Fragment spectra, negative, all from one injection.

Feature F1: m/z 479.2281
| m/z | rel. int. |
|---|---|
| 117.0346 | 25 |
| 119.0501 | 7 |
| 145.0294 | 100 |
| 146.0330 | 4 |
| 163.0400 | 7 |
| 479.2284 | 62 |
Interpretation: C25H35O9-; most likely C25H36O9 as [M-H]-. No structure assigned. Estimated probability 0.85. CE 27.5.
Annotated peaks: 117.0346 C8H5O-; 119.0501 C8H7O-; 145.0294 C9H5O2-; 163.0400 C9H7O3-; 479.2284 precursor

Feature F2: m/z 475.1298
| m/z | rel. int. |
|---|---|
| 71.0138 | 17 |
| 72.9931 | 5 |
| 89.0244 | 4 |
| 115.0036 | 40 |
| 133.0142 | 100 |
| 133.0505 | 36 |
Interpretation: Tentative composition C16H27O16-. Estimated probability 0.51. CE 27.5.
Annotated peaks: 71.0138 C3H3O2-; 72.9931 C2HO3-; 89.0244 C3H5O3-; 115.0036 C4H3O4-; 133.0142 C4H5O5-; 133.0505 C5H9O4-

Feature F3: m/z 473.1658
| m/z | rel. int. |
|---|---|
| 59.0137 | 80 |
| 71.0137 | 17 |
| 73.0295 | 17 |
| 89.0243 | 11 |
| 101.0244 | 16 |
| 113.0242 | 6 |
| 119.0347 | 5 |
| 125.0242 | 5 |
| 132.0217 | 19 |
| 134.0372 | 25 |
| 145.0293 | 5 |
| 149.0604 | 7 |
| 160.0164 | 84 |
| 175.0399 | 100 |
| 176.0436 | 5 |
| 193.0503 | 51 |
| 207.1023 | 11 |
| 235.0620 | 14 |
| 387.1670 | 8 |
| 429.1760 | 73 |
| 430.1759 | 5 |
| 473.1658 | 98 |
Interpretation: [M-H]- of C21H30O12; a weak lead is 6-Feruloylglucose 2,3,4-trihydroxy-3-methylbutylglycoside, COc1cc(C=CC(=O)OCC2OC(OCC(O)C(C)(O)CO)C(O)C(O)C2O)ccc1O or something close to it. Likely class: Fatty Acyls. Estimated probability 0.52. CE 27.5.
Possible structures for C21H30O12 [M-H]- (probability): 6-Feruloylglucose 2,3,4-trihydroxy-3-methylbutylglycoside, COc1cc(C=CC(=O)OCC2OC(OCC(O)C(C)(O)CO)C(O)C(O)C2O)ccc1O 0.07; COc1cc(C=CC(=O)OCC2OC(OCC(C)(O)C(O)CO)C(O)C(O)C2O)ccc1O (in silico) 0.03; not listed 0.90
Annotated peaks: 59.0137 C2H3O2-; 71.0137 C3H3O2-; 73.0295 C3H5O2-; 89.0243 C3H5O3-; 101.0244 C4H5O3-; 113.0242 C5H5O3-; 119.0347 C4H7O4-; 125.0242 C6H5O3-; 134.0372 C8H6O2-•; 145.0293 C9H5O2-; 149.0604 C9H9O2-; 175.0399 C10H7O3-; 193.0503 C10H9O4-; 207.1023 C12H15O3-; 235.0620 C12H11O5-; 387.1670 C18H27O9- loss of C3H2O3; 429.1760 C20H29O10- loss of CO2; 473.1658 precursor

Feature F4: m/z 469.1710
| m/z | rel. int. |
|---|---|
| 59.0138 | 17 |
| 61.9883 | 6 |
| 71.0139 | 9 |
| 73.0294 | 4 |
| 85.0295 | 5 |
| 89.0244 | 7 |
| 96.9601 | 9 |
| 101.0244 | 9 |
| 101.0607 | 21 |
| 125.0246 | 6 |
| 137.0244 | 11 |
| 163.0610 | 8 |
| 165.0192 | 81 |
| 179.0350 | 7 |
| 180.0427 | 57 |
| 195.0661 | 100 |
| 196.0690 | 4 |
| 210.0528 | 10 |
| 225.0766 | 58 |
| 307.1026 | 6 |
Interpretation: C22H29O11-; most likely C22H30O11 as [M-H]-. No structure assigned. Estimated probability 0.89. CE 27.5.
Possible structures for C22H30O11 [M-H]- (probability): COc1cc(C(O)C(CO)Oc2c(OC)cc(C(O)C(O)CO)cc2OC)cc(OC)c1O (in silico) 0.19; not listed 0.81
Annotated peaks: 59.0138 C2H3O2-; 71.0139 C3H3O2-; 73.0294 C3H5O2-; 85.0295 C4H5O2-; 89.0244 C3H5O3-; 101.0244 C4H5O3-; 101.0607 C5H9O2-; 125.0246 C6H5O3-; 137.0244 C7H5O3-; 163.0610 C6H11O5-; 165.0192 C8H5O4-; 179.0350 C9H7O4-; 180.0427 C9H8O4-•; 195.0661 C10H11O4-; 225.0766 C11H13O5-

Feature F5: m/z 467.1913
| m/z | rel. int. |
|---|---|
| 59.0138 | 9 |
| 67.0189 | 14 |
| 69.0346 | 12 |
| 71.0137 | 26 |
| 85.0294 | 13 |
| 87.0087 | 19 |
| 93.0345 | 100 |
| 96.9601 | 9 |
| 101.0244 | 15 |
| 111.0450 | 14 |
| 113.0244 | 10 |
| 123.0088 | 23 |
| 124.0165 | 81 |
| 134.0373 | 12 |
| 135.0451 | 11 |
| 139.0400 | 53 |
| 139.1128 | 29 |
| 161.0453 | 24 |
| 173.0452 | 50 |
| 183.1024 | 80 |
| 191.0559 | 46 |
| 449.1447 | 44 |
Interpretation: C23H31O10-; most likely C23H32O10 as [M-H]-. No structure assigned. Estimated probability 0.78. CE 27.5.
Annotated peaks: 59.0138 C2H3O2-; 67.0189 C4H3O-; 69.0346 C4H5O-; 71.0137 C3H3O2-; 85.0294 C4H5O2-; 87.0087 C3H3O3-; 93.0345 C6H5O-; 101.0244 C4H5O3-; 111.0450 C6H7O2-; 113.0244 C5H5O3-; 124.0165 C6H4O3-•; 134.0373 C8H6O2-•; 135.0451 C8H7O2-; 139.0400 C7H7O3-; 139.1128 C9H15O-; 161.0453 C6H9O5-; 173.0452 C7H9O5-; 183.1024 C10H15O3-; 191.0559 C7H11O6-

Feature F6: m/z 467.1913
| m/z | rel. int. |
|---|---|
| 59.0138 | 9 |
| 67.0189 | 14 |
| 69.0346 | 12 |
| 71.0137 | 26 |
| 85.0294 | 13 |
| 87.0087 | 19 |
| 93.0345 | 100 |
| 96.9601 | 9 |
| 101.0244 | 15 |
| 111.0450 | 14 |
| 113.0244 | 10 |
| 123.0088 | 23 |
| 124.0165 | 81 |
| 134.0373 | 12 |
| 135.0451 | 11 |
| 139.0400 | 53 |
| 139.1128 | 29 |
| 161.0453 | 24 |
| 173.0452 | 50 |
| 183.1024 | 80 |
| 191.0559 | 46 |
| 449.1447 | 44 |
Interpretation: C23H31O10-; most likely C23H32O10 as [M-H]-. No structure assigned. Estimated probability 0.78. CE 27.5.
Annotated peaks: 59.0138 C2H3O2-; 67.0189 C4H3O-; 69.0346 C4H5O-; 71.0137 C3H3O2-; 85.0294 C4H5O2-; 87.0087 C3H3O3-; 93.0345 C6H5O-; 101.0244 C4H5O3-; 111.0450 C6H7O2-; 113.0244 C5H5O3-; 124.0165 C6H4O3-•; 134.0373 C8H6O2-•; 135.0451 C8H7O2-; 139.0400 C7H7O3-; 139.1128 C9H15O-; 161.0453 C6H9O5-; 173.0452 C7H9O5-; 183.1024 C10H15O3-; 191.0559 C7H11O6-

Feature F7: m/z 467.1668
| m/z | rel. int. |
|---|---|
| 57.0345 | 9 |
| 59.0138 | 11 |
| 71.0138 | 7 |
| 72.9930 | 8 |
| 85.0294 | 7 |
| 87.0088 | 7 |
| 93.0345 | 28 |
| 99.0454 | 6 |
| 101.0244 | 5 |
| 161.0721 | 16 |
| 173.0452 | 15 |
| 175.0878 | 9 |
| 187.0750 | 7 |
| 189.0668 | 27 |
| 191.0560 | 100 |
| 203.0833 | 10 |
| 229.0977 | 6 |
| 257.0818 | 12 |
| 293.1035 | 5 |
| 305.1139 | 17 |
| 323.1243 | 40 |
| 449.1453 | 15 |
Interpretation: Tentative composition C21H27N2O10-. Estimated probability 0.63. CE 27.5.
Annotated peaks: 57.0345 C3H5O-; 59.0138 C2H3O2-; 71.0138 C3H3O2-; 72.9930 C2HO3-; 85.0294 C4H5O2-; 87.0088 C3H3O3-; 93.0345 C6H5O-; 99.0454 C5H7O2-; 101.0244 C4H5O3-; 161.0721 C9H9N2O-; 173.0452 C7H9O5-; 175.0878 C10H11N2O-; 189.0668 C10H9N2O2-; 191.0560 C7H11O6-; 203.0833 C11H11N2O2-; 229.0977 C13H13N2O2-; 257.0818 C15H13O4-; 293.1035 C15H17O6-; 305.1139 C15H17N2O5-; 323.1243 C15H19N2O6-

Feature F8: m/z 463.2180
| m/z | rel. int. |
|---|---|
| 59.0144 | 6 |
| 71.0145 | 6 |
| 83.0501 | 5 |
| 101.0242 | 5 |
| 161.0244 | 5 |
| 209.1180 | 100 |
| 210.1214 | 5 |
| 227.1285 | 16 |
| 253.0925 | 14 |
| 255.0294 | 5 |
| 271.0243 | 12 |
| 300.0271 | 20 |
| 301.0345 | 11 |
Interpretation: C21H35O11-; most likely C21H36O11 as [M-H]-. No structure assigned. Estimated probability 0.86. CE 27.5.
Annotated peaks: 59.0144 C2H3O2-; 71.0145 C3H3O2-; 83.0501 C5H7O-; 101.0242 C4H5O3-; 161.0244 C9H5O3-; 209.1180 C12H17O3-; 227.1285 C12H19O4-; 253.0925 C9H17O8-

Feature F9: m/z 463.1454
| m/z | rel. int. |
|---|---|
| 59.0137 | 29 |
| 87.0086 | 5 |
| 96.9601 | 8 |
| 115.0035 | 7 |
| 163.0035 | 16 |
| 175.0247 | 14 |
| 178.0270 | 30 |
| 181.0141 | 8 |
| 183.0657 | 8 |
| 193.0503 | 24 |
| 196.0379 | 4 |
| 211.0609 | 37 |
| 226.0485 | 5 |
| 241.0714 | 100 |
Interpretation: Tentative composition C19H27O13-. Estimated probability 0.51. CE 27.5.
Annotated peaks: 59.0137 C2H3O2-; 87.0086 C3H3O3-; 115.0035 C4H3O4-; 175.0247 C6H7O6-; 178.0270 C9H6O4-•; 181.0141 C8H5O5-; 183.0657 C9H11O4-; 193.0503 C10H9O4-; 211.0609 C10H11O5-; 241.0714 C11H13O6-

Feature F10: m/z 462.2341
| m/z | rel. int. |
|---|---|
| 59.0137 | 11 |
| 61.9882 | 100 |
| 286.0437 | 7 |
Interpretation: Ranked ion formulas (unconfirmed): C21H36NO10- 0.87. Small ions: 59.0137 C2H3O2-. CE 27.5.

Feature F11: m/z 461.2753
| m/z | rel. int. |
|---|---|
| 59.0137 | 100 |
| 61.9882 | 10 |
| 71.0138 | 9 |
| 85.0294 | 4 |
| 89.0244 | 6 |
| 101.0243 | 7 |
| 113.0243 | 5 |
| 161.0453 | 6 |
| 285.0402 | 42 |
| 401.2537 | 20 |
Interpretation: Tentative composition C23H41O9-. Estimated probability 0.83. CE 27.5.
Annotated peaks: 59.0137 C2H3O2-; 71.0138 C3H3O2-; 85.0294 C4H5O2-; 89.0244 C3H5O3-; 101.0243 C4H5O3-; 113.0243 C5H5O3-; 161.0453 C6H9O5-; 401.2537 C21H37O7- loss of C2H4O2

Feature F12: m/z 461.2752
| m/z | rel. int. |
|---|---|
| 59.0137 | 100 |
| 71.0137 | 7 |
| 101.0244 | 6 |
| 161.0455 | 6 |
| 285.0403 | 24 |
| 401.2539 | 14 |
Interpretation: Tentative composition C23H41O9-. Estimated probability 0.83. CE 27.5.
Annotated peaks: 59.0137 C2H3O2-; 71.0137 C3H3O2-; 101.0244 C4H5O3-; 161.0455 C6H9O5-; 401.2539 C21H37O7- loss of C2H4O2

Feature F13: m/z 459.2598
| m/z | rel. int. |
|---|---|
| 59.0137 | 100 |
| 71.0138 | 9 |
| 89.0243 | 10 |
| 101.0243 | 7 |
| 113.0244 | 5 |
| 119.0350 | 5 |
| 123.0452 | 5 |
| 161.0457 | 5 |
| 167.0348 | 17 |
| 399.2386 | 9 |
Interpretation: C23H39O9-; most likely C23H40O9 as [M-H]-. No structure assigned. Estimated probability 0.73. CE 27.5.
Annotated peaks: 59.0137 C2H3O2-; 71.0138 C3H3O2-; 89.0243 C3H5O3-; 101.0243 C4H5O3-; 113.0244 C5H5O3-; 119.0350 C4H7O4-; 123.0452 C7H7O2-; 161.0457 C6H9O5-; 167.0348 C8H7O4-; 399.2386 C21H35O7- loss of C2H4O2

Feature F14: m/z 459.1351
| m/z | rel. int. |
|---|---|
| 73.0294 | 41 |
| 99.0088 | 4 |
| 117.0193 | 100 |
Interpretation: Tentative composition C16H27O15-. Estimated probability 0.76. CE 27.5.
Annotated peaks: 73.0294 C3H5O2-; 99.0088 C4H3O3-; 117.0193 C4H5O4-

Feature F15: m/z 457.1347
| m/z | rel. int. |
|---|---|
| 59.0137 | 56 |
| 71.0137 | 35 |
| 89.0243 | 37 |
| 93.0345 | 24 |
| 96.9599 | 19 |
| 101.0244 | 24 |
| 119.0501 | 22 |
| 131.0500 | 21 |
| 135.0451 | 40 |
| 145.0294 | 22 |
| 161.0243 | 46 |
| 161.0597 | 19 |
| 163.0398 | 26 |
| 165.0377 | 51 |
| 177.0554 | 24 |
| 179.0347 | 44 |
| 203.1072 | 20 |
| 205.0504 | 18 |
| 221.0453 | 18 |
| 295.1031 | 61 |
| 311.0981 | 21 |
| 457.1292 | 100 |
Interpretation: Small ions: 101.0244 C4H5O3-, 89.0243 C3H5O3-, 71.0137 C3H3O2-, 59.0137 C2H3O2-. Possible markers: 89.0243 (lactate). CE 27.5.

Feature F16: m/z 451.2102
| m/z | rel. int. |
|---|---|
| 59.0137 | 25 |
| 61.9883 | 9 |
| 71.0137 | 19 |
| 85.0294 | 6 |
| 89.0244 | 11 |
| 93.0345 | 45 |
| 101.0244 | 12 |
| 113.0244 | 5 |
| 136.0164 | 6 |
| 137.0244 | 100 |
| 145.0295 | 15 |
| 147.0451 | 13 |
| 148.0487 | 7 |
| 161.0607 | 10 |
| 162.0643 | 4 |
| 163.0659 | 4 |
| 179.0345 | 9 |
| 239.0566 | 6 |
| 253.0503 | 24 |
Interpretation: Small ions: 101.0244 C4H5O3-, 89.0244 C3H5O3-, 85.0294 C4H5O2-, 71.0137 C3H3O2-, 59.0137 C2H3O2-. CE 27.5.

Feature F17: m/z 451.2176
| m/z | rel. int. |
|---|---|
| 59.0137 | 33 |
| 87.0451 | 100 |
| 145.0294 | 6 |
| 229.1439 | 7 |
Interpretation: Tentative composition C20H35O11-. Estimated probability 0.78. CE 27.5.
Annotated peaks: 59.0137 C2H3O2-; 87.0451 C4H7O2-; 145.0294 C9H5O2-; 229.1439 C12H21O4-

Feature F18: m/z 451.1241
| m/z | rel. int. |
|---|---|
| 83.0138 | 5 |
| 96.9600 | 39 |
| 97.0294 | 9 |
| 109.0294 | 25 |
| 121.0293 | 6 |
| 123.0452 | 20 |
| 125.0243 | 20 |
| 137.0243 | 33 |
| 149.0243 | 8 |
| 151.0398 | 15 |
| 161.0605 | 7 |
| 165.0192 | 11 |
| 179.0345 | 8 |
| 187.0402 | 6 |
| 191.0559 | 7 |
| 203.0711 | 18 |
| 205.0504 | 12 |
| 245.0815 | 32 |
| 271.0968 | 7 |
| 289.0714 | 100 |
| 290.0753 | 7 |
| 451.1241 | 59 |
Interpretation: [M-H]- of C21H24O11; a weak lead is Catechin 7-O-glucopyranoside, OCC1OC(Oc2cc(O)c3c(c2)OC(c2ccc(O)c(O)c2)C(O)C3)C(O)C(O)C1O or something close to it. Likely class: Flavonoids. Estimated probability 0.52. CE 27.5.
Possible structures for C21H24O11 [M-H]- (probability): Catechin 7-O-glucopyranoside, OCC1OC(Oc2cc(O)c3c(c2)OC(c2ccc(O)c(O)c2)C(O)C3)C(O)C(O)C1O 0.38; Catechin-5-O-glucoside, OCC1OC(Oc2cc(O)cc3c2CC(O)C(c2ccc(O)c(O)c2)O3)C(O)C(O)C1O 0.14; not listed 0.48
Annotated peaks: 83.0138 C4H3O2-; 97.0294 C5H5O2-; 109.0294 C6H5O2-; 121.0293 C7H5O2-; 123.0452 C7H7O2-; 125.0243 C6H5O3-; 137.0243 C7H5O3-; 149.0243 C8H5O3-; 151.0398 C8H7O3-; 161.0605 C10H9O2-; 165.0192 C8H5O4-; 179.0345 C9H7O4-; 187.0402 C11H7O3-; 191.0559 C7H11O6-; 203.0711 C12H11O3-; 205.0504 C11H9O4-; 245.0815 C14H13O4-; 271.0968 C16H15O4-; 289.0714 C15H13O6-; 451.1241 precursor

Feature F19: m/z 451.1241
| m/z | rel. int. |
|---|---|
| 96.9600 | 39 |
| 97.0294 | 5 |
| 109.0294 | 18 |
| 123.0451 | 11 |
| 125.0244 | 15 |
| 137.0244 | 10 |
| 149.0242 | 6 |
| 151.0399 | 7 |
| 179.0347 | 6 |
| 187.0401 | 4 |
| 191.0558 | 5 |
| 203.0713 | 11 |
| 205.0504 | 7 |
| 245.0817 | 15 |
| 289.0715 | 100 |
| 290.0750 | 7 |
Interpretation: [M-H]- of C21H24O11; a weak lead is Catechin 7-O-glucopyranoside, OCC1OC(Oc2cc(O)c3c(c2)OC(c2ccc(O)c(O)c2)C(O)C3)C(O)C(O)C1O or something close to it. Likely class: Flavonoids. Estimated probability 0.52. CE 27.5.
Possible structures for C21H24O11 [M-H]- (probability): Catechin 7-O-glucopyranoside, OCC1OC(Oc2cc(O)c3c(c2)OC(c2ccc(O)c(O)c2)C(O)C3)C(O)C(O)C1O 0.38; Catechin-5-O-glucoside, OCC1OC(Oc2cc(O)cc3c2CC(O)C(c2ccc(O)c(O)c2)O3)C(O)C(O)C1O 0.14; not listed 0.48
Annotated peaks: 97.0294 C5H5O2-; 109.0294 C6H5O2-; 123.0451 C7H7O2-; 125.0244 C6H5O3-; 137.0244 C7H5O3-; 149.0242 C8H5O3-; 151.0399 C8H7O3-; 179.0347 C9H7O4-; 187.0401 C11H7O3-; 191.0558 C7H11O6-; 203.0713 C12H11O3-; 205.0504 C11H9O4-; 245.0817 C14H13O4-; 289.0715 C15H13O6-

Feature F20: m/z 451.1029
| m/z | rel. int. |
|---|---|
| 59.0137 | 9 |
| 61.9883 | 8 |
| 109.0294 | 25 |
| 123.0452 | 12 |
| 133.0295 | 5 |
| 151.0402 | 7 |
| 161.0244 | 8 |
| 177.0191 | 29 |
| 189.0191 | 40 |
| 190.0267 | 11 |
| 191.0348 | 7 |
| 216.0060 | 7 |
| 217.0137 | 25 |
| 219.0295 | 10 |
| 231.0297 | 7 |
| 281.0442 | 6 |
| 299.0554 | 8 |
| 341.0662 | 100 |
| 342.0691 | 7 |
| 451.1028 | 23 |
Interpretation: C24H19O9-; most likely C24H20O9 as [M-H]-. No structure assigned. Estimated probability 0.99. CE 27.5.
Possible structures for C24H20O9 [M-H]- (probability): Cinchonain-Ib, O=C1CC(c2ccc(O)c(O)c2)c2c(cc(O)c3c2OC(c2ccc(O)c(O)c2)C(O)C3)O1 0.30; cinchonain Id, O=C1CC(c2ccc(O)c(O)c2)c2c(O)cc3c(c2O1)CC(O)C(c1ccc(O)c(O)c1)O3 0.21; O=C1CC(c2ccc(O)c(O)c2)c2c(cc3c(c2O)CC(O)C(c2ccc(O)c(O)c2)O3)O1 0.05; not listed 0.44
Annotated peaks: 59.0137 C2H3O2-; 109.0294 C6H5O2-; 123.0452 C7H7O2-; 133.0295 C8H5O2-; 151.0402 C8H7O3-; 161.0244 C9H5O3-; 177.0191 C9H5O4-; 190.0267 C10H6O4-•; 191.0348 C10H7O4-; 219.0295 C11H7O5-; 231.0297 C12H7O5-; 299.0554 C16H11O6-; 341.0662 C18H13O7-; 451.1028 precursor

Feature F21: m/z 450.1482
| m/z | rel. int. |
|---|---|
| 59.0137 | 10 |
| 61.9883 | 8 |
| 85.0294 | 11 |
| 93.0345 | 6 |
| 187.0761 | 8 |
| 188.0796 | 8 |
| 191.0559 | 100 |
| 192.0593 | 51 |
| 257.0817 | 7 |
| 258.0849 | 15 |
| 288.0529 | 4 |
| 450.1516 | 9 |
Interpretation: Small ions: 85.0294 C4H5O2-, 59.0137 C2H3O2-. CE 27.5.

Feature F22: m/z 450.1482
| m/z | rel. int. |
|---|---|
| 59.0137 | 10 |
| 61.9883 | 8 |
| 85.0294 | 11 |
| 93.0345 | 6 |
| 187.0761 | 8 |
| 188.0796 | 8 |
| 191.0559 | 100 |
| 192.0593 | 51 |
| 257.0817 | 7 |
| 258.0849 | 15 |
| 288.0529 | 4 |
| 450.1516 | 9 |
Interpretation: Small ions: 85.0294 C4H5O2-, 59.0137 C2H3O2-. CE 27.5.

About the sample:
Species named by the depositors: Salix chienii
Mass spectrometer: Q Exactive
Dataset: Reference metabolome of Salix chienii, several tissues, redundant spectra removed
